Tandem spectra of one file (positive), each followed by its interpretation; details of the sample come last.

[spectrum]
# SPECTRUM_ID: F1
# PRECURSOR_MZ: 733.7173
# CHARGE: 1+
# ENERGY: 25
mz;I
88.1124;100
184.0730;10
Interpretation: Small ions: 88.1124 C5H14N+. Formula candidates: C47H93N2O3+ (score 0.58, explains 67%). The first would be C47H92N2O3 as [M+H]+. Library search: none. Observed at 745 s.

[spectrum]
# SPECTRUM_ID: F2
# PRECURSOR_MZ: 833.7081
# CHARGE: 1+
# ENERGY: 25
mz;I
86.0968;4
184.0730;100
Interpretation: Probably SM 42:0;O3, C47H97N2O7P, as [M+H]+. Observed at 746 s.
Peak assignments: 184.0730 C5H15NO4P+; 86.0968 C5H12N+

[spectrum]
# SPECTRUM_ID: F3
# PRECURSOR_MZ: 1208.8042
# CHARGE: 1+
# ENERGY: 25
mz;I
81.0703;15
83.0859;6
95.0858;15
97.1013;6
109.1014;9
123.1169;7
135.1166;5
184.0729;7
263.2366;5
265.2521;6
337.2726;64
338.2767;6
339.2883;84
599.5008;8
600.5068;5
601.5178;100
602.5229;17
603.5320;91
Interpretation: Tentative composition C63H120NO16P2+. Some main peaks are unassigned, so the spectrum may be mixed. Observed at 746 s.

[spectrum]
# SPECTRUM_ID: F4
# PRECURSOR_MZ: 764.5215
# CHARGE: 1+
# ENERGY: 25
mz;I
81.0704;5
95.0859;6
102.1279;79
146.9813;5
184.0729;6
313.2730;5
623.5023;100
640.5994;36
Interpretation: Ion formula C43H75NO8P+; adduct and structure open. Observed at 747 s.

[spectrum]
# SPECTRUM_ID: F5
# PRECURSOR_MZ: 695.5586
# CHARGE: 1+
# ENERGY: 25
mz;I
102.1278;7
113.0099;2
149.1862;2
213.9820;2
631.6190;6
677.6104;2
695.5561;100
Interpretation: Tentative composition C43H76NaO5+. This ion alone may not settle the call. Observed at 747 s.

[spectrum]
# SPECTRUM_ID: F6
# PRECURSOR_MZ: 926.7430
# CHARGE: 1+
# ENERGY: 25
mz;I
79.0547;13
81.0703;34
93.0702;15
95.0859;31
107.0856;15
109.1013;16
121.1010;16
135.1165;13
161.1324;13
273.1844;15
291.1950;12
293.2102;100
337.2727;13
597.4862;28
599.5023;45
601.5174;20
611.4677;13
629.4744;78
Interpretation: Tentative composition C57H100NO8+. Observed at 749 s.
Peak assignments: 611.4677 C39H63O5+; 601.5174 C39H69O4+; 599.5023 C39H67O4+; 597.4862 C39H65O4+; 337.2727 C21H37O3+; 291.1950 C18H27O3+; 273.1844 C18H25O2+; 161.1324 C12H17+; 135.1165 C10H15+; 121.1010 C9H13+; 109.1013 C8H13+; 107.0856 C8H11+; 95.0859 C7H11+; 93.0702 C7H9+; 81.0703 C6H9+; 79.0547 C6H7+

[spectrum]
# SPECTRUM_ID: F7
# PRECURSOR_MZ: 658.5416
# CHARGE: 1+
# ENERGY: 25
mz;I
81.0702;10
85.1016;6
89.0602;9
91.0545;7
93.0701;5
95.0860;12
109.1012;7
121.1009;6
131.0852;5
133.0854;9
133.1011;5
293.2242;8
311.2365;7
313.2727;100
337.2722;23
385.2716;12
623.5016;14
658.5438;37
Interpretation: Ion formula C41H72NO5+; adduct and structure open. Observed at 751 s.

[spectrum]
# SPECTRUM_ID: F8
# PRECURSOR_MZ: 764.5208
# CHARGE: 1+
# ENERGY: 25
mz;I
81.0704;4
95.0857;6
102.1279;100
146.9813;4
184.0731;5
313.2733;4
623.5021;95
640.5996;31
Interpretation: Ion formula C43H75NO8P+; adduct and structure open. Observed at 754 s.

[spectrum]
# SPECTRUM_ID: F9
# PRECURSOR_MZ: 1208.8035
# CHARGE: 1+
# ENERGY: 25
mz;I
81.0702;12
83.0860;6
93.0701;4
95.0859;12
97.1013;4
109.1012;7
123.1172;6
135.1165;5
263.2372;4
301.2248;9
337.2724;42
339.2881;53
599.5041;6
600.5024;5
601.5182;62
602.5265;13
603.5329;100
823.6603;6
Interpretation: Tentative composition C63H120NO16P2+. Some main peaks are unassigned, so the spectrum may be mixed. Observed at 755 s.

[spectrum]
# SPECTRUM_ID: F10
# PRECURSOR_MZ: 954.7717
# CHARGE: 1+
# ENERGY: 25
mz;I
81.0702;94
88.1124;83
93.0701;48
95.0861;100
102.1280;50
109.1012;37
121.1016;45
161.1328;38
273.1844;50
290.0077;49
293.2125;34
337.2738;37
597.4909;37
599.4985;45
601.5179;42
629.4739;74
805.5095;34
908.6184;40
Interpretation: Tentative composition C59H104NO8+. This scan alone may not settle the call. Observed at 755 s.
Peak assignments: 601.5179 C39H69O4+; 597.4909 C39H65O4+; 337.2738 C21H37O3+; 293.2125 C18H29O3+; 273.1844 C18H25O2+; 161.1328 C12H17+; 121.1016 C9H13+; 109.1012 C8H13+; 95.0861 C7H11+; 93.0701 C7H9+; 81.0702 C6H9+

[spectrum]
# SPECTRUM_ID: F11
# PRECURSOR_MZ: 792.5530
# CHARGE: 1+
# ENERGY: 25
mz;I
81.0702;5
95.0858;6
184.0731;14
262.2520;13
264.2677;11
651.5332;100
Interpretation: Ion formula C45H79NO8P+; adduct and structure open. Observed at 756 s.

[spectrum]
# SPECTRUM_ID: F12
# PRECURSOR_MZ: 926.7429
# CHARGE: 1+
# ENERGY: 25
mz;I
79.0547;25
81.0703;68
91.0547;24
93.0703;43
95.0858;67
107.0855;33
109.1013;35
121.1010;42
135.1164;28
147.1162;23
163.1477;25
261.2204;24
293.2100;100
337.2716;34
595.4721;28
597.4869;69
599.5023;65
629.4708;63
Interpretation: Tentative composition C57H100NO8+. This scan alone may not settle the call. Observed at 757 s.
Peak assignments: 599.5023 C39H67O4+; 597.4869 C39H65O4+; 595.4721 C39H63O4+; 163.1477 C12H19+; 147.1162 C11H15+; 135.1164 C10H15+; 121.1010 C9H13+; 109.1013 C8H13+; 107.0855 C8H11+; 95.0858 C7H11+; 93.0703 C7H9+; 91.0547 C7H7+; 81.0703 C6H9+; 79.0547 C6H7+

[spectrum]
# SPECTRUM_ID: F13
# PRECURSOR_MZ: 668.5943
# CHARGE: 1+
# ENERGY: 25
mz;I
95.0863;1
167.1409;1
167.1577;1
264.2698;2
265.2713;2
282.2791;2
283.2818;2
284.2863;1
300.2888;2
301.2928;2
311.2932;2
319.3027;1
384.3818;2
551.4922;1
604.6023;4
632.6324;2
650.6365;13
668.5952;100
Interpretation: Ion formula C42H79NNaO3+; adduct and structure open. This ion alone may not settle the call. Observed at 757 s.

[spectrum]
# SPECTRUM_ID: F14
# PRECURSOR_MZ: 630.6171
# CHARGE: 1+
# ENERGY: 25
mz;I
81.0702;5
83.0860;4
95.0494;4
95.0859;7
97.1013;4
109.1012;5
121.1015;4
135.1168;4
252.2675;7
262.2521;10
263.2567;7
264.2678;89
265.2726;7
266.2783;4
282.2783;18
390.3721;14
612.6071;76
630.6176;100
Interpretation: Ion formula C42H80NO2+; adduct and structure open. Class: Sphingolipids. Observed at 760 s.
Peak assignments: 630.6176 precursor; 612.6071 C42H78NO+ loss of H2O; 390.3721 C26H48NO+; 282.2783 C18H36NO+; 135.1168 C10H15+; 121.1015 C9H13+; 109.1012 C8H13+; 97.1013 C7H13+; 95.0859 C7H11+; 95.0494 C6H7O+; 83.0860 C6H11+; 81.0702 C6H9+

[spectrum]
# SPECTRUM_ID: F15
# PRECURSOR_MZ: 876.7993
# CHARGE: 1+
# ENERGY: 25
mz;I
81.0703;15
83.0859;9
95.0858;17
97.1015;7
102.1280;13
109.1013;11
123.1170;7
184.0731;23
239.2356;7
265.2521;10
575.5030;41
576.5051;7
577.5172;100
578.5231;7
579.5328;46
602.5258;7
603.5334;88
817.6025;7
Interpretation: Ion formula C55H106NO6+; adduct and structure open. Class: Glycerolipids. Observed at 762 s.
Peak assignments: 603.5334 C39H71O4+; 575.5030 C37H67O4+; 265.2521 C18H33O+; 184.0731 C9H12O4+•; 123.1170 C9H15+; 109.1013 C8H13+; 97.1015 C7H13+; 95.0858 C7H11+; 83.0859 C6H11+; 81.0703 C6H9+

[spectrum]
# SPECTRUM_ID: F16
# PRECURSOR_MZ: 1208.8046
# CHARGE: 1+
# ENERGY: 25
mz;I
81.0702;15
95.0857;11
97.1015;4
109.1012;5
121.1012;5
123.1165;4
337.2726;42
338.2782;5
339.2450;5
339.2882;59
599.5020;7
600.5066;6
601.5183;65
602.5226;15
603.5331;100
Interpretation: Tentative composition C63H120NO16P2+. Some main peaks are unassigned, so the spectrum may be mixed. Observed at 763 s.

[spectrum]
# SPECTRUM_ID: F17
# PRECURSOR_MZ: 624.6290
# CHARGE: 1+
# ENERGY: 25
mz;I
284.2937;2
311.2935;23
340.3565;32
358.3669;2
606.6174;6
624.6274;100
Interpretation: C40H82NO3+; most likely C40H81NO3 as [M+H]+. No structure assigned. Observed at 763 s.
Peak assignments: 624.6274 precursor; 606.6174 C40H80NO2+ loss of H2O; 358.3669 C22H48NO2+; 340.3565 C22H46NO+
Structure candidates for C40H81NO3 [M+H]+, most likely first: 2-[2-hydroxyethyl(octadecyl)amino]ethyl octadecanoate, CCCCCCCCCCCCCCCCCCN(CCO)CCOC(=O)CCCCCCCCCCCCCCCCC 30%; none of these 70%

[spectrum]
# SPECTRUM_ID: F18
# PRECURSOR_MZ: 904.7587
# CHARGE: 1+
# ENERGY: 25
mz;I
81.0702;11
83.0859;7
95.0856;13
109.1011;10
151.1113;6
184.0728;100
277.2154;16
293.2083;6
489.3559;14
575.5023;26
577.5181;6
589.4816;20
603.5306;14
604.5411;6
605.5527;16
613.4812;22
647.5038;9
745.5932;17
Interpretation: Small ions: 109.1011 C8H13+, 95.0856 C7H11+, 83.0859 C6H11+, 81.0702 C6H9+. No formula scored well. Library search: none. The spectrum may be mixed. Observed at 764 s.

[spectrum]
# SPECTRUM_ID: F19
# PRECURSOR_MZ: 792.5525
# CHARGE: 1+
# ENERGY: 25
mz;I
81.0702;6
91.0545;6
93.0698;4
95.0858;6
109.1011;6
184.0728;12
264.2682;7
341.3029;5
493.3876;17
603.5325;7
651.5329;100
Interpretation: Ion formula C45H79NO8P+; adduct and structure open. Observed at 764 s.

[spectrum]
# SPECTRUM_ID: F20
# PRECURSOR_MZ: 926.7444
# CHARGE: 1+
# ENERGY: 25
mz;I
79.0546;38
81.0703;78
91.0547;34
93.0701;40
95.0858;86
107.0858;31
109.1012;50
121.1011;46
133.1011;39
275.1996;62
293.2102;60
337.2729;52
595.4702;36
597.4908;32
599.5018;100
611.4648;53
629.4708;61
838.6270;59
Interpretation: Tentative composition C57H100NO8+. Observed at 766 s.
Peak assignments: 599.5018 C39H67O4+; 597.4908 C39H65O4+; 337.2729 C21H37O3+; 133.1011 C10H13+; 121.1011 C9H13+; 109.1012 C8H13+; 107.0858 C8H11+; 95.0858 C7H11+; 93.0701 C7H9+; 91.0547 C7H7+; 81.0703 C6H9+; 79.0546 C6H7+

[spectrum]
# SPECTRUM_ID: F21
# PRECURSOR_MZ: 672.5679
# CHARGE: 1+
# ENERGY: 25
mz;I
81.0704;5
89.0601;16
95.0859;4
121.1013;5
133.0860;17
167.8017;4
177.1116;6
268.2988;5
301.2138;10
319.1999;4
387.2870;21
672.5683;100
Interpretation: Tentative composition C41H79KNO3+. This ion alone may not settle the call. Observed at 766 s.

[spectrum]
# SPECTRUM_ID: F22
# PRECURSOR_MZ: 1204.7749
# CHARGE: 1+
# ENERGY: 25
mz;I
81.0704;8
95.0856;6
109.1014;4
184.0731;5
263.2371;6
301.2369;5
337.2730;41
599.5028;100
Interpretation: Small ions: 95.0856 C7H11+, 81.0704 C6H9+. No formula scored well. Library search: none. Observed at 768 s.

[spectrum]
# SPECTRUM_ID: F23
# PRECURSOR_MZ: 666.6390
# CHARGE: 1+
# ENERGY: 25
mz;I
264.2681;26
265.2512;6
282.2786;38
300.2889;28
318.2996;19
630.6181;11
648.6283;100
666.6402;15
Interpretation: Tentatively the lipid Cer 42:1;O3 (C42H83NO4, [M+H]+). Observed at 769 s.
Peak assignments: 666.6402 precursor; 648.6283 C42H82NO3+ loss of H2O; 630.6181 C42H80NO2+ loss of 2 H2O; 318.2996 C18H40NO3+; 300.2889 C18H38NO2+; 282.2786 C18H36NO+; 264.2681 C18H34N+

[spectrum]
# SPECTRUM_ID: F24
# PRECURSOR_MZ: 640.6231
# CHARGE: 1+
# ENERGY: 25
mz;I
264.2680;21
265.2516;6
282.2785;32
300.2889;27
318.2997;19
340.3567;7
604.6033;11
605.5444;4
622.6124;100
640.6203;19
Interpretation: Probably Cer 40:0;O3, C40H81NO4, as [M+H]+. Observed at 769 s.
Peak assignments: 640.6203 precursor; 622.6124 C40H80NO3+ loss of H2O; 604.6033 C40H78NO2+ loss of 2 H2O; 340.3567 C22H46NO+; 318.2997 C18H40NO3+; 300.2889 C18H38NO2+; 282.2785 C18H36NO+; 264.2680 C18H34N+

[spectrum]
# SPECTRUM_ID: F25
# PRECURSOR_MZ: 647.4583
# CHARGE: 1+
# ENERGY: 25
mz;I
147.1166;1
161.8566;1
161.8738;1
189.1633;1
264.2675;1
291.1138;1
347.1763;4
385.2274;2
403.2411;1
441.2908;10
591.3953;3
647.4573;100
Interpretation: Tentatively Irgafos 168, CC(C)(C)c1ccc(OP(Oc2ccc(C(C)(C)C)cc2C(C)(C)C)Oc2ccc(C(C)(C)C)cc2C(C)(C)C)c(C(C)(C)C)c1 (C42H63O3P, [M+H]+). Observed at 769 s.
Peak assignments: 647.4573 precursor; 591.3953 C38H56O3P+ loss of C4H8; 403.2411 C24H36O3P+; 347.1763 C20H28O3P+; 291.1138 C16H20O3P+; 189.1633 C14H21+; 147.1166 C11H15+
Structure candidates for C42H63O3P [M+H]+, most likely first: Irgafos 168, CC(C)(C)c1ccc(OP(Oc2ccc(C(C)(C)C)cc2C(C)(C)C)Oc2ccc(C(C)(C)C)cc2C(C)(C)C)c(C(C)(C)C)c1 61%; tris(3,5-ditert-butylphenyl) phosphite, CC(C)(C)c1cc(OP(Oc2cc(C(C)(C)C)cc(C(C)(C)C)c2)Oc2cc(C(C)(C)C)cc(C(C)(C)C)c2)cc(C(C)(C)C)c1 7%; none of these 32%

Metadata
Species: Mus musculus
Mass spectrometer: Thermo Q Exactive Plus Orbitrap
Study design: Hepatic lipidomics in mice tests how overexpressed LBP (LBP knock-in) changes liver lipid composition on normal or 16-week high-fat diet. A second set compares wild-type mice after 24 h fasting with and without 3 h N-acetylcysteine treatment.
Material: liver
Treatment: 24 h fasting, no NAC
Genotype: wild type
Method: positive mode, reversed phase C18
Sample: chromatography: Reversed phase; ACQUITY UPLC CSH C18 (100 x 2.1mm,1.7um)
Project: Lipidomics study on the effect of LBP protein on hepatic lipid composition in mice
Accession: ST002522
